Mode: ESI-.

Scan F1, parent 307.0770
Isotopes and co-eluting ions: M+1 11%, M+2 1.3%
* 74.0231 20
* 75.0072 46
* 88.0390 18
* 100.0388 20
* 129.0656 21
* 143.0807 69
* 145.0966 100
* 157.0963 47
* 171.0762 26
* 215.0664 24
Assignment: Likely formula C10H16N2O9 ([M-H]-, ion C10H15N2O9-). Retention time: 605 s. Energy setting: 35.

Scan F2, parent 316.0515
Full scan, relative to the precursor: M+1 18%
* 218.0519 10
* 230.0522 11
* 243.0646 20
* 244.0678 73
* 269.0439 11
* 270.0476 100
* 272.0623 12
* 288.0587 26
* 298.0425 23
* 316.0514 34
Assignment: Precursor loses H2O to 298.0425, CO to 288.0587, CO2 to 272.0623, CH2O2 to 270.0476. Retention time: 589 s. Energy setting: 35.

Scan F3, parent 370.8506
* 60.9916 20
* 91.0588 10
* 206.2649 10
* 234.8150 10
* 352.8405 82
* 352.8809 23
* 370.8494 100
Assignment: Likely inorganic or metal-containing ion. Estimated probability 0.80. Retention time: 1113 s. Energy setting: 35.

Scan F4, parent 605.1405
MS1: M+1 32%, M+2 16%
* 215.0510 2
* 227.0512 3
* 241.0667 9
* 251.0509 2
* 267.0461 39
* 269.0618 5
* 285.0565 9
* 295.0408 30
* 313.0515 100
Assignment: Ranked ion formulas (unconfirmed): C28H30O13P- 0.60. Top candidate: [M-H]- of C28H31O13P. Retention time: 574 s. Energy setting: 35.

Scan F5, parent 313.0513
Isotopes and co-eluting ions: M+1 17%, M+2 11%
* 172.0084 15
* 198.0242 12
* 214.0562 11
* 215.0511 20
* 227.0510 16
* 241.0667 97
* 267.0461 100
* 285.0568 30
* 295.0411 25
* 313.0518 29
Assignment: Precursor loses H2O to 295.0411, CO to 285.0568, CH2O2 to 267.0461, C3H2O3 to 227.0510. Retention time: 636 s. Energy setting: 35.

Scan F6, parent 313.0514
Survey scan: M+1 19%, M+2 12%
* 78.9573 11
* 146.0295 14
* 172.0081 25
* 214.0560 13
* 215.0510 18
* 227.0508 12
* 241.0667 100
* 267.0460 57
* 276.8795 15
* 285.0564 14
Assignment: Precursor loses CO to 285.0564, CH2O2 to 267.0460, C3H2O3 to 227.0508. Retention time: 687 s. Energy setting: 40.

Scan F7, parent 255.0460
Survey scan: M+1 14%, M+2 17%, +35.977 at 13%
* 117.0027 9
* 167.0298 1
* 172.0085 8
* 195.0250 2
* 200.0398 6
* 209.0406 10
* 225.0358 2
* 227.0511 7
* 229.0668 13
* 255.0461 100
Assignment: Precursor loses CO to 227.0511, CH2O to 225.0358, CH2O2 to 209.0406, C2H4O2 to 195.0250. Retention time: 486 s. Energy setting: 35.

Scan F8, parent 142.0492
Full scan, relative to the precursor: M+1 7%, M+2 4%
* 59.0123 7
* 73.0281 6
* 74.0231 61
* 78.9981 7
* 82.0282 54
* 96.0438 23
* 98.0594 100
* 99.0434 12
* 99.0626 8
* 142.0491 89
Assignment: Precursor loses HNCO to 99.0434, CO2 to 98.0594, CH2O2 to 96.0438, C2H4O2 to 82.0282. Retention time: 176 s. Energy setting: 35.

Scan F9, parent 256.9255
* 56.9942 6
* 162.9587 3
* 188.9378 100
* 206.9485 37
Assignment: Likely inorganic or metal-containing ion. Estimated probability 0.80. Retention time: 996 s. Energy setting: 35.

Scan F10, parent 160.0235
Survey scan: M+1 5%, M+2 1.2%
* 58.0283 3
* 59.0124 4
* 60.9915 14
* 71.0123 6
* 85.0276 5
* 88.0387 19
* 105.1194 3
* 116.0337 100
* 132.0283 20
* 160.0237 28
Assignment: Precursor loses CO to 132.0283, CO2 to 116.0337. Retention time: 534 s. Energy setting: 35.

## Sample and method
Organism: Mus musculus
MS platform: Thermo Q Exactive Orbitrap
This injection: material: maternal serum; genotype: Akita diabetic dam; health: diabetic pregnancy (hyperglycemic); time: embryonic day 12; treatment: 13C-glucose infusion of dam for 3 hours; chromatography: HILIC; SeQuant ZIC-HILIC (150 x 2.1mm,5um)
Title: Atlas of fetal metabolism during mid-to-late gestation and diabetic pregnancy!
